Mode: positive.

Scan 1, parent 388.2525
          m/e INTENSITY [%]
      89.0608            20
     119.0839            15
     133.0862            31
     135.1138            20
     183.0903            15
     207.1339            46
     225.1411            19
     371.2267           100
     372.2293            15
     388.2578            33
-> Best ion formula, uncertain: C16H38NO9+. This scan alone may not settle the call. Much of the strong signal is not assigned to this ion. Retention 2.6 min.

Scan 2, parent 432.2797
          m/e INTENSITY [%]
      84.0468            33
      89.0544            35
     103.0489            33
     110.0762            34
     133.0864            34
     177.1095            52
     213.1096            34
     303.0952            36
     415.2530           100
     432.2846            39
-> The ion is C18H42NO10+. This scan alone may not settle the call. Much of the strong signal is not assigned to this ion. Retention 2.6 min.

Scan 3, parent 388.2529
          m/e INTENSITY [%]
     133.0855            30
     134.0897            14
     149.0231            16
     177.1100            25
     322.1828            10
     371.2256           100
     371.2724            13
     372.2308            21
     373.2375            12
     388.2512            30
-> Likely Octaethylene glycol, OCCOCCOCCOCCOCCOCCOCCOCCO (C16H34O9, [M+NH4]+). This scan alone may not settle the call. Confidence 0.77. Retention 2.6 min.
Structure candidates for C16H34O9 [M+NH4]+, most likely first: Octaethylene glycol, OCCOCCOCCOCCOCCOCCOCCOCCO: 0.77 | something else: 0.23
Assigned peaks: 388.2512 = C16H38NO9+ precursor | 371.2256 = C16H35O9+ | 322.1828 = C14H28NO7+ | 149.0231 = C8H5O3+ | 133.0855 = C6H13O3+ (*CCOCCOCCO)

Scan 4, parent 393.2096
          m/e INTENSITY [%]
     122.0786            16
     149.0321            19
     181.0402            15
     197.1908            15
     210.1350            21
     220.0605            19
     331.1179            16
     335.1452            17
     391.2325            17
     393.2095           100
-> Best ion formula, uncertain: C16H34NaO9+. Another ion of the same compound would help confirm this. Much of the strong signal is not assigned to this ion. Retention 2.5 min.

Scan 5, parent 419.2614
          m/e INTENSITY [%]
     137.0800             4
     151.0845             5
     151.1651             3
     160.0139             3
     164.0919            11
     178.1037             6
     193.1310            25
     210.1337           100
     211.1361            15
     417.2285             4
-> Best ion formula, uncertain: C18H31N10O2+. Confidence 0.54. Retention 2.6 min.
Assigned peaks: 210.1337 = C9H16N5O+ | 193.1310 = C9H15N5+• | 164.0919 = C7H10N5+

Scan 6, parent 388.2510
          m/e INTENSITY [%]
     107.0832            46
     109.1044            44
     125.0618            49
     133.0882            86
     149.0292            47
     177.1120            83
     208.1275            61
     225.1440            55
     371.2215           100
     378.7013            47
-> Best ion formula, uncertain: C16H38NO9+. This scan alone may not settle the call. Much of the strong signal is not assigned to this ion. Retention 2.5 min.

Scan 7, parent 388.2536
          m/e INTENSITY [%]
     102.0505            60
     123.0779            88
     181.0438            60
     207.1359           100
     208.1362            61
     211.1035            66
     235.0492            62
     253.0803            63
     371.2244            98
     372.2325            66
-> Best ion formula, uncertain: C16H38NO9+. This scan alone may not settle the call. Much of the strong signal is not assigned to this ion. Retention 2.5 min.

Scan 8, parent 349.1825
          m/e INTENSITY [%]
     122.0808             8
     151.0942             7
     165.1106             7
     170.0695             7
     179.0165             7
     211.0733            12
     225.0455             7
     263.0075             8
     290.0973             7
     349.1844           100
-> Best ion formula, uncertain: C14H30NaO8+. Another ion of the same compound would help confirm this. Retention 2.5 min.

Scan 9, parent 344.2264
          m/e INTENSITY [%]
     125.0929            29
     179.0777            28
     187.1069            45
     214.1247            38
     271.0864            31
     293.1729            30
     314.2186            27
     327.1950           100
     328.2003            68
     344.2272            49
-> The ion is C14H34NO8+. This scan alone may not settle the call. Much of the strong signal is not assigned to this ion. Retention 2.5 min.

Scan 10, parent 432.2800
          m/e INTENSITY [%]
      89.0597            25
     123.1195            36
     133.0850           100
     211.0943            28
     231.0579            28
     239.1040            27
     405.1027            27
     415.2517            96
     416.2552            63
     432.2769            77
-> Best ion formula, uncertain: C18H42NO10+. This scan alone may not settle the call. Much of the strong signal is not assigned to this ion. Retention 2.7 min.

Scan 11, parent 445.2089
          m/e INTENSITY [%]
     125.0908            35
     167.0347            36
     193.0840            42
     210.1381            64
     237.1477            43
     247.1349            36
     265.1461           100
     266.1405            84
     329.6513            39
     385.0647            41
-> Best ion formula, uncertain: C21H33O10+. This scan alone may not settle the call. Much of the strong signal is not assigned to this ion. Retention 2.4 min.

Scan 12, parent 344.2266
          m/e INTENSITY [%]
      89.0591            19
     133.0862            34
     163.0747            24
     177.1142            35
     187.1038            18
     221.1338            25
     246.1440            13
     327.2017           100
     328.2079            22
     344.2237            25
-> The ion is C14H34NO8+. Class: Organooxygen compounds. This scan alone may not settle the call. Confidence 0.93. Retention 2.4 min.
Assigned peaks: 344.2237 = C14H34NO8+ precursor | 327.2017 = C14H31O8+ | 177.1142 = C11H15NO+• | 163.0747 = C10H11O2+ | 133.0862 = C6H13O3+ | 89.0591 = C4H9O2+

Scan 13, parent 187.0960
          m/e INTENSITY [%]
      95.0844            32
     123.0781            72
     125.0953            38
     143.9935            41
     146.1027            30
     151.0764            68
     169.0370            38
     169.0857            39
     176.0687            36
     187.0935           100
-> Precursor loses H2O to 169.0857. Retention 2.6 min.

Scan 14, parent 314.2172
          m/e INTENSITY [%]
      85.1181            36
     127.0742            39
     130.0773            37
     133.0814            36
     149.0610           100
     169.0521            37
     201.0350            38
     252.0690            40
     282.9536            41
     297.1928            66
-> No annotation. Retention 2.6 min.

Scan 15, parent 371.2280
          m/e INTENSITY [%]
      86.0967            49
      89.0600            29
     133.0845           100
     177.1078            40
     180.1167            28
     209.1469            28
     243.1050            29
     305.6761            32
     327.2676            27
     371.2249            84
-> By mass alone: 89.0600 C4H9O2+, 86.0967 C5H12N+. Retention 2.6 min.

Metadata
Organism: Homo sapiens
MS platform: maXis
Method: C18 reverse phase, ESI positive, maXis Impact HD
Extract: ethanol-water (1:1)
Material: skin swab, pinky finger
Clinical group: healthy
Project: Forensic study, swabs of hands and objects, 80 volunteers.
Keywords: Forensic, Objects, Human habitat, Hands, Skin, Swab
MassIVE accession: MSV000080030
